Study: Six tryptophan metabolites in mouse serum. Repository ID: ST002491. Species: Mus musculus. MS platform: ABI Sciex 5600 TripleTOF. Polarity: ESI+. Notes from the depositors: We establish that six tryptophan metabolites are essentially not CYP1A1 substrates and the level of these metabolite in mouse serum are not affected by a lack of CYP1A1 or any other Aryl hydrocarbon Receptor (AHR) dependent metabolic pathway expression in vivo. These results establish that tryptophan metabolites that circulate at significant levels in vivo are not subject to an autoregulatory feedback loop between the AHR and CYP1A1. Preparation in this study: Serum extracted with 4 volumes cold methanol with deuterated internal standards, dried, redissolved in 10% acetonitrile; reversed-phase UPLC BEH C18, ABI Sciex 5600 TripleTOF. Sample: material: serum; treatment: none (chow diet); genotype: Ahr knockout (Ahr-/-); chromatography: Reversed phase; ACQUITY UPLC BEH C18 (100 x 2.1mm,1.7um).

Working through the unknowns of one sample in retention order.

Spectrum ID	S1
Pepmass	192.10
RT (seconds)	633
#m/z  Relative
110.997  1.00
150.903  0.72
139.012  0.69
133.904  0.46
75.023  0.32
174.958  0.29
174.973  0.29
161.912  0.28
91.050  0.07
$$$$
Reads as inorganic or metal-containing ion. A better scan would help confirm this. Estimated probability 0.78.

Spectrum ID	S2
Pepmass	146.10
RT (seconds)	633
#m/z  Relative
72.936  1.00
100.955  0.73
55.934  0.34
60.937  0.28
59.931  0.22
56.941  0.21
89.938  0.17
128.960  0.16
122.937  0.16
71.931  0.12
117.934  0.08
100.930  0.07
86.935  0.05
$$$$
Reads as inorganic or metal-containing ion. Estimated probability 0.80.

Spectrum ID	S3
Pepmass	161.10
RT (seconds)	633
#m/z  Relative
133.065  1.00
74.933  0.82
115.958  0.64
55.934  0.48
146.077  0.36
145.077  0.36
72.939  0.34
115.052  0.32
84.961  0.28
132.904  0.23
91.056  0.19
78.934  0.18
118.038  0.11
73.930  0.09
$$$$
Reads as inorganic or metal-containing ion. A better scan would help confirm this. Estimated probability 0.78.

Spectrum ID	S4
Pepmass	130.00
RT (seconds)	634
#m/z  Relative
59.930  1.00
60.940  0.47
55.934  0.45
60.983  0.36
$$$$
Reads as inorganic or metal-containing ion. A better scan would help confirm this. Estimated probability 0.78.

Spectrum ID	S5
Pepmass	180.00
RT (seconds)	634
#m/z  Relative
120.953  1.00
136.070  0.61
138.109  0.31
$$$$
Reads as inorganic or metal-containing ion. A better scan would help confirm this. Estimated probability 0.78.

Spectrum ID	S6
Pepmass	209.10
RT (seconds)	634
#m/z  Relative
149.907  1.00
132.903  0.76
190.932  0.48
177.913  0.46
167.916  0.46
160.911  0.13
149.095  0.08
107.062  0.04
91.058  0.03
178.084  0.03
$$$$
Reads as inorganic or metal-containing ion. Estimated probability 0.80.

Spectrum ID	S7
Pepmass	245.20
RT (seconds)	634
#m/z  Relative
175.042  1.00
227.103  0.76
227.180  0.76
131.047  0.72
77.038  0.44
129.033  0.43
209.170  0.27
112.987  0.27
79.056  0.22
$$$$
Reads as inorganic or metal-containing ion. A better scan would help confirm this. Estimated probability 0.78.

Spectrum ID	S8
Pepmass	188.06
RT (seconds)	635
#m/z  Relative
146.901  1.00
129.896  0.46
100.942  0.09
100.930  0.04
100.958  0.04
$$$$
Reads as inorganic or metal-containing ion. A better scan would help confirm this. Estimated probability 0.78.

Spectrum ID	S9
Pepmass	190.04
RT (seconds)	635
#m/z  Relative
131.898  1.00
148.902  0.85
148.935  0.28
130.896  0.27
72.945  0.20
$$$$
Reads as inorganic or metal-containing ion. A better scan would help confirm this. Estimated probability 0.78.

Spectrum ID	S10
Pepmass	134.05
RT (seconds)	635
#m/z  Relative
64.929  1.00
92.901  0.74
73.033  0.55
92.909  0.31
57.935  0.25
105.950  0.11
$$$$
Reads as inorganic or metal-containing ion. A better scan would help confirm this. Estimated probability 0.78.

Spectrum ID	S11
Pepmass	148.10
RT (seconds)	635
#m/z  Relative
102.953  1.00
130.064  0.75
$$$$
Reads as inorganic or metal-containing ion. A better scan would help confirm this. Estimated probability 0.78.

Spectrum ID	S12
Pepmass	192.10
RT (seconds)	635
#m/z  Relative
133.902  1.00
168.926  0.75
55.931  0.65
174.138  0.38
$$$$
Reads as inorganic or metal-containing ion. A better scan would help confirm this. Estimated probability 0.78.

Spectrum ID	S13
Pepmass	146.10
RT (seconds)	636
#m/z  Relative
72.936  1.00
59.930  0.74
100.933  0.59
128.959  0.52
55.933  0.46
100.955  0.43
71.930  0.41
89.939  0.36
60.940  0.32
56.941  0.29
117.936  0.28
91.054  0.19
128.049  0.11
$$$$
Reads as inorganic or metal-containing ion. Estimated probability 0.80.

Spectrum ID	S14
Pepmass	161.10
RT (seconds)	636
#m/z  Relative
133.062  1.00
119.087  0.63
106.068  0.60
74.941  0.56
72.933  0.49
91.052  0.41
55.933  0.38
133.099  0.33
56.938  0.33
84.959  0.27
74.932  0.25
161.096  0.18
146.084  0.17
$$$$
Reads as inorganic or metal-containing ion. A better scan would help confirm this. Estimated probability 0.78.

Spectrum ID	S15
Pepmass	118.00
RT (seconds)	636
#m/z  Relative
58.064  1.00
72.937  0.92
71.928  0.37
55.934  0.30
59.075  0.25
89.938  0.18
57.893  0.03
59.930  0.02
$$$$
Reads as inorganic or metal-containing ion. Estimated probability 0.80.

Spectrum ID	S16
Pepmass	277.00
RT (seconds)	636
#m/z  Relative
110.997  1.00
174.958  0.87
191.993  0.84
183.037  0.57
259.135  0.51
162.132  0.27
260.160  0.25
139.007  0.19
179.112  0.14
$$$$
Reads as inorganic or metal-containing ion. A better scan would help confirm this. Estimated probability 0.78.

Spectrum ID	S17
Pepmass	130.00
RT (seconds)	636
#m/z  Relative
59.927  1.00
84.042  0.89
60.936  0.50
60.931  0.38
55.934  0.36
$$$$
Reads as inorganic or metal-containing ion. A better scan would help confirm this. Estimated probability 0.78.

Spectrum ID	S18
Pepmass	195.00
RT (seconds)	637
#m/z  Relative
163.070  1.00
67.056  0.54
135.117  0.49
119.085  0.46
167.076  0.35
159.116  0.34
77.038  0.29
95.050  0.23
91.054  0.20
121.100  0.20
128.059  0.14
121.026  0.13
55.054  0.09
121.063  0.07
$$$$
No annotation.

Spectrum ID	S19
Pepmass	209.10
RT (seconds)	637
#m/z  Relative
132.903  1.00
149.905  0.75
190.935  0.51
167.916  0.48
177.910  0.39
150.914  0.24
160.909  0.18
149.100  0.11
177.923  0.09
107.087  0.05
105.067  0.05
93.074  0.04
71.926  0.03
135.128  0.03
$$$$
Reads as inorganic or metal-containing ion. Estimated probability 0.80.

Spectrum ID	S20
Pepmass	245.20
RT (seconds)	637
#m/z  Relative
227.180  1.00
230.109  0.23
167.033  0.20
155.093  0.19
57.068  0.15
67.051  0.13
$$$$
Reads as inorganic or metal-containing ion. A better scan would help confirm this. Estimated probability 0.78.

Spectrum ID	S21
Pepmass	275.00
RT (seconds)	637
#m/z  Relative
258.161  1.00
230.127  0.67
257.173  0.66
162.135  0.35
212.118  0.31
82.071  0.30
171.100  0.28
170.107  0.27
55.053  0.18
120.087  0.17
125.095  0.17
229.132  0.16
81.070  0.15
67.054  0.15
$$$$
Fragments with one fitting formula: 67.054 C5H7+.

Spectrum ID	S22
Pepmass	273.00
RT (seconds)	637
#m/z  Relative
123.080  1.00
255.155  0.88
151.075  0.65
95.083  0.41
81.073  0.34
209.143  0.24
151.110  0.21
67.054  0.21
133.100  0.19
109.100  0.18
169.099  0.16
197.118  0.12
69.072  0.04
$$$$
Fragments with one fitting formula: 67.054 C5H7+.

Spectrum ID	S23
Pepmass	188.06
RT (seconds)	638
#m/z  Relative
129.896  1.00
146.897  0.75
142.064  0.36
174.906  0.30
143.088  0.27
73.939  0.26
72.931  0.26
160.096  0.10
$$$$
Reads as inorganic or metal-containing ion. Estimated probability 0.80.

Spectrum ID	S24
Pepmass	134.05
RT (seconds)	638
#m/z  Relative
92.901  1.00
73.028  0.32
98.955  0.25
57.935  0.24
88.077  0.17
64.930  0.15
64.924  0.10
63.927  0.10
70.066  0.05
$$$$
Reads as inorganic or metal-containing ion. A better scan would help confirm this. Estimated probability 0.78.

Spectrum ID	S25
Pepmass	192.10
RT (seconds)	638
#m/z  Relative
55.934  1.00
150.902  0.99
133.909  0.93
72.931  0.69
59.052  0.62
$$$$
Reads as inorganic or metal-containing ion. A better scan would help confirm this. Estimated probability 0.78.

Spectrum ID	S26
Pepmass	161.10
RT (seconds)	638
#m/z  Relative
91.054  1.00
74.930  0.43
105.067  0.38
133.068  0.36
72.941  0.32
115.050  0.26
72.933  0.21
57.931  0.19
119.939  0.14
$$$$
Reads as inorganic or metal-containing ion. A better scan would help confirm this. Estimated probability 0.78.

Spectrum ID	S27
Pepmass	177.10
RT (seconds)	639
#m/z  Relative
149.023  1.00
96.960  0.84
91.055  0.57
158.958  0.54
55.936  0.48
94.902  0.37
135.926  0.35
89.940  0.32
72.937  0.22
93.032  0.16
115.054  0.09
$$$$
Unknown.

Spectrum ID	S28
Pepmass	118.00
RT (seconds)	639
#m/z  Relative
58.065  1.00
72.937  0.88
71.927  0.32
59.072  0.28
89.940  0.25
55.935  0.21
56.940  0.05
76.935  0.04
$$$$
Reads as inorganic or metal-containing ion. Estimated probability 0.80.

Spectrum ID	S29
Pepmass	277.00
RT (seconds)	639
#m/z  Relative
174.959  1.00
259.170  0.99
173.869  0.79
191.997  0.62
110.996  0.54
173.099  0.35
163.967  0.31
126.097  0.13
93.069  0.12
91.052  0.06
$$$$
Reads as inorganic or metal-containing ion. A better scan would help confirm this. Estimated probability 0.78.
